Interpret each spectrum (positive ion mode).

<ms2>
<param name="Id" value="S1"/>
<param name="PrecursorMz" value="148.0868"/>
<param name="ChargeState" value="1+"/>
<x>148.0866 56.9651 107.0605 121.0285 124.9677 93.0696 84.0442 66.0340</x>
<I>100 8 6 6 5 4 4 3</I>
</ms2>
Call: Composition C8H10N3+; not identified further. This scan alone may not settle the call. Eluted at 447 s.

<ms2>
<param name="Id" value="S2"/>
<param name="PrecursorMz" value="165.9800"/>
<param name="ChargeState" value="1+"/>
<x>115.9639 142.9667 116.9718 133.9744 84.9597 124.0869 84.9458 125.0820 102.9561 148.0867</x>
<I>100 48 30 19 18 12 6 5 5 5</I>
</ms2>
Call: Likely inorganic or metal-containing ion. (p = 0.80). Eluted at 452 s.

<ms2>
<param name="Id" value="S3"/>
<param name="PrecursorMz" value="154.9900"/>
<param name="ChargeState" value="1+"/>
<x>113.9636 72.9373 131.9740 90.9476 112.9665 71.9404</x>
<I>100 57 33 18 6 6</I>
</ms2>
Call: Likely inorganic or metal-containing ion. (p = 0.80). Eluted at 455 s.

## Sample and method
Source: Mus musculus
MS platform: Q Exactive
Preparation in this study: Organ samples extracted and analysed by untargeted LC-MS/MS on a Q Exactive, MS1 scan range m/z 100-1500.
This injection: material: brain; sex: female
Study: ABX 3D Mouse Plates 22-28
Repository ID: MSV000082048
